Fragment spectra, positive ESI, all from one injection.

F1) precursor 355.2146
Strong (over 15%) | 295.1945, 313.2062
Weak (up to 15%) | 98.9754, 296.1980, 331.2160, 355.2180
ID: Losses from the precursor: C2H2O to 313.2062, C2H4O2 to 295.1945. No formula scored well. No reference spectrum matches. Retention time: 138 s.

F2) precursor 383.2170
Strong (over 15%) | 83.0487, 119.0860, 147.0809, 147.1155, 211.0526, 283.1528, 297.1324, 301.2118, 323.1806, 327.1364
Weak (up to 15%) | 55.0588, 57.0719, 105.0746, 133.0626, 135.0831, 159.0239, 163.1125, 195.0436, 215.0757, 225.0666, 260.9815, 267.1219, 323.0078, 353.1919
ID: Small ions: 163.1125 C11H15O+, 119.0860 C9H11+. Tentative formulas, best first: C19H31N2O6+ (57% of fragment height). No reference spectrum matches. Retention time: 138 s.

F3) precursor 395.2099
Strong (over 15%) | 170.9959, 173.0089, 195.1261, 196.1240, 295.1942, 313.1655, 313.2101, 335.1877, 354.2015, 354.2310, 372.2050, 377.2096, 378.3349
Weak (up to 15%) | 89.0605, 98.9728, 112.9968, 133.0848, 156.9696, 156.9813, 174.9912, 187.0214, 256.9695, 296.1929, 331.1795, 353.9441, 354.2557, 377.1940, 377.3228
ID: Losses from the precursor: C2H4O2 to 335.1877. Small ions: 173.0089 C6H5O6+, 89.0605 C4H9O2+. No formula scored well. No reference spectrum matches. Retention time: 138 s.

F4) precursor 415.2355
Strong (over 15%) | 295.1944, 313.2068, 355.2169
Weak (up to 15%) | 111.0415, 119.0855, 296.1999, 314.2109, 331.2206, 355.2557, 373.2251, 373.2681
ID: Losses from the precursor: C2H4O2 to 355.2169. Small ions: 119.0855 C9H11+. No formula scored well. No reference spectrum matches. Retention time: 138 s.

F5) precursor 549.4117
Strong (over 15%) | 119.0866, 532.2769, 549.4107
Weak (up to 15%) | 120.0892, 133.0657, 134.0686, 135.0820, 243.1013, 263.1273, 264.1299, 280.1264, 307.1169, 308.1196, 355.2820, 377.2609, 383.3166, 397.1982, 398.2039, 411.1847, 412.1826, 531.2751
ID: Tentative composition C31H58NaO6+. Some main peaks are unassigned, so the spectrum may be mixed. Retention time: 138 s.

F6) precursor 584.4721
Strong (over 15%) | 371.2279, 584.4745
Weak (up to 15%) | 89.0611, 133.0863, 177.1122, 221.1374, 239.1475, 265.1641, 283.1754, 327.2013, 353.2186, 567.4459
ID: Likely formula C30H62O9 ([M+NH4]+, ion C30H66NO9+). (p = 0.81). Retention time: 139 s.
Ranked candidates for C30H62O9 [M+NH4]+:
CCCCCCCCCCCCCCOCCOCCOCCOCCOCCOCCOCCOCCO 43%
CCCCCCCCCCCCC(C)OCCOCCOCCOCCOCCOCCOCCOCCO (in silico) 5%
other 52%
Fragment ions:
584.4745 C30H66NO9+ precursor
567.4459 C30H63O9+ (NH3 lost)
371.2279 C16H35O9+
327.2013 C14H31O8+
177.1122 C8H17O4+
133.0863 C6H13O3+

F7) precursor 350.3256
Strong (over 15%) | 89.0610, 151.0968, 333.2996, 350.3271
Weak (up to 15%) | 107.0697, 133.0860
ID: Tentatively 2-[2-(2-tridecoxyethoxy)ethoxy]ethanol, CCCCCCCCCCCCCOCCOCCOCCO or a related isomer (C19H40O4, [M+NH4]+). Class: Organooxygen compounds. (p = 0.51). Retention time: 140 s.
Ranked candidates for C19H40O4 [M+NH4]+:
2-[2-(2-tridecoxyethoxy)ethoxy]ethanol, CCCCCCCCCCCCCOCCOCCOCCO 51%
other 49%
Fragment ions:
350.3271 C19H44NO4+ precursor
333.2996 C19H41O4+ (NH3 lost)
151.0968 C6H15O4+

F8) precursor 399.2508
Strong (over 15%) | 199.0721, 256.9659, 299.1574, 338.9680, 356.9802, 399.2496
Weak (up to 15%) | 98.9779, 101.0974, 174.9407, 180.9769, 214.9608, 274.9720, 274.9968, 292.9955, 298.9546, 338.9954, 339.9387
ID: Tentative composition C18H40O7P+. Some main peaks are unassigned, so the spectrum may be mixed. Retention time: 143 s.

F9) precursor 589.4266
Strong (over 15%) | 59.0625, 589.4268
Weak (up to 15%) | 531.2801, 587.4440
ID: Ion formula C30H62NaO9+; adduct and structure open. This ion alone may not settle the call. Retention time: 144 s.

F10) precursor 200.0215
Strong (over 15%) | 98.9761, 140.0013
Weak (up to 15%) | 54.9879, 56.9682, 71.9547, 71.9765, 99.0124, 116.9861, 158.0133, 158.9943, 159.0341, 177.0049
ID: Reads as calcium adduct ion (CaC6H10NO4+). (p = 0.80). Retention time: 145 s.

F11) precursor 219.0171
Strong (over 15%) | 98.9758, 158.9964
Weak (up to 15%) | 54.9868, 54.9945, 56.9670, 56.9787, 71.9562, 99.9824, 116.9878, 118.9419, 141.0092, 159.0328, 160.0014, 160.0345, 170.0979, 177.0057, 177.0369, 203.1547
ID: Reads as metal adduct ion. (p = 0.66). Retention time: 145 s.

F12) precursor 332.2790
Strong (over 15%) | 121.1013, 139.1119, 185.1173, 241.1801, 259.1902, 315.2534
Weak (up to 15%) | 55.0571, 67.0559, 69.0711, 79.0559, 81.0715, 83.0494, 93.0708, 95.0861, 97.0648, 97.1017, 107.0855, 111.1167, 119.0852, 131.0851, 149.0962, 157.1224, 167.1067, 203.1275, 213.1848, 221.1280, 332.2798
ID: [M+NH4]+ of C18H34O4, probably Dibutyl sebacate, CCCCOC(=O)CCCCCCCCC(=O)OCCCC. Class: Fatty Acyls. (p = 0.72). Retention time: 146 s.
Ranked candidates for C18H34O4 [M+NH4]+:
Dibutyl sebacate, CCCCOC(=O)CCCCCCCCC(=O)OCCCC 72%
10-octoxy-10-oxodecanoic acid, CCCCCCCCOC(=O)CCCCCCCCC(=O)O 3%
CC(C)COC(=O)CC(C)CCC(C)CC(=O)OCC(C)C (in silico) 3%
other 22%
Fragment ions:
332.2798 C18H38NO4+ precursor
315.2534 C18H35O4+ (NH3 lost)
259.1902 C14H27O4+ (piece *OC(=O)CCCCCCCCC(=O)OCCCC)
203.1275 C10H19O4+
167.1067 C10H15O2+
157.1224 C9H17O2+ (piece *CCCCC(=O)OCCCC)
149.0962 C10H13O+
139.1119 C9H15O+
121.1013 C9H13+
93.0708 C7H9+

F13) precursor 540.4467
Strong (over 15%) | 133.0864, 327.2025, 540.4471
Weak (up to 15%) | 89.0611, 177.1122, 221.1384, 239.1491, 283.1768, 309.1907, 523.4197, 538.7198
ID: Likely formula C28H58O8 ([M+NH4]+, ion C28H62NO8+). (p = 0.87). Retention time: 147 s.
Ranked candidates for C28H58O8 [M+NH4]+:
CCCCCCCCCCCCCCOCCOCCOCCOCCOCCOCCOCCO 26%
CCCCCCCCCCCCC(C)OCCOCCOCCOCCOCCOCCOCCO (in silico) 6%
other 68%
Fragment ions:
540.4471 C28H62NO8+ precursor
523.4197 C28H59O8+ (NH3 lost)
327.2025 C14H31O8+
283.1768 C12H27O7+

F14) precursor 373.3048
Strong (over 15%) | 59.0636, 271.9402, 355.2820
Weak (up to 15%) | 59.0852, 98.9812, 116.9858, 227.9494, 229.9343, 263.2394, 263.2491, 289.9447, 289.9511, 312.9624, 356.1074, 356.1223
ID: Ion formula C20H41N2O4+; adduct and structure open. This ion alone may not settle the call. Some main peaks are unassigned, so the spectrum may be mixed. Retention time: 150 s.

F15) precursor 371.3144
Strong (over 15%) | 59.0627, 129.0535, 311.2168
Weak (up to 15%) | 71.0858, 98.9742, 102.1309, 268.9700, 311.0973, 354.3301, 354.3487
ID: Ion formula C22H43O4+; adduct and structure open. A better scan would help confirm this. Retention time: 152 s.

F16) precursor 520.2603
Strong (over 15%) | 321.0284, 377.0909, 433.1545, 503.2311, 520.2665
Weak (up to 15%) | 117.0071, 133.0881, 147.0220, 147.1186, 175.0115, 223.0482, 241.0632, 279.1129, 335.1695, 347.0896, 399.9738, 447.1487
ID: Tentative formulas, best first: C29H38F3NO2P+ (94% of fragment height). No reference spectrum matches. Retention time: 153 s.

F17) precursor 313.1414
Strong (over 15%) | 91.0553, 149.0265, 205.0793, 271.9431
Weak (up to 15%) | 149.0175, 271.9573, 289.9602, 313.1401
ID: Tentative composition C19H21O4+. A better scan would help confirm this. Some main peaks are unassigned, so the spectrum may be mixed. Retention time: 155 s.

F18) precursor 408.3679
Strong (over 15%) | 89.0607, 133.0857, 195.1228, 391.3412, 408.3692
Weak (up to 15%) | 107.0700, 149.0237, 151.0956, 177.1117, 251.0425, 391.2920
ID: Tentatively 2-[2-[2-(2-tetradecoxyethoxy)ethoxy]ethoxy]ethanol, CCCCCCCCCCCCCCOCCOCCOCCOCCO or a related isomer (C22H46O5, [M+NH4]+). Class: Organooxygen compounds. (p = 0.51). Retention time: 155 s.
Ranked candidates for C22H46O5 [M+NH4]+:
2-[2-[2-(2-tetradecoxyethoxy)ethoxy]ethoxy]ethanol, CCCCCCCCCCCCCCOCCOCCOCCOCCO 51%
other 49%
Fragment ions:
408.3692 C22H50NO5+ precursor
391.3412 C22H47O5+ (NH3 lost)
195.1228 C8H19O5+

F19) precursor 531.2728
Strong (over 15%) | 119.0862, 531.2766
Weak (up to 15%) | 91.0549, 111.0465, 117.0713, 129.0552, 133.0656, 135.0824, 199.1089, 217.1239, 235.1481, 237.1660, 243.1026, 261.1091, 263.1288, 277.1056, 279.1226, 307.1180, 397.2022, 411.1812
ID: Tentative composition C33H39O6+. This ion alone may not settle the call. (p = 0.88). Retention time: 157 s.
Fragment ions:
531.2766 C33H39O6+ precursor
411.1812 C24H27O6+
397.2022 C24H29O5+
307.1180 C16H19O6+
263.1288 C15H19O4+
133.0656 C9H9O+
119.0862 C9H11+

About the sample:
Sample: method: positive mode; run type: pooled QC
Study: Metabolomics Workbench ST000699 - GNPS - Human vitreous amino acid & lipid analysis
Tags: Metabolomics Workbench, ST000699, MS analysis
Repository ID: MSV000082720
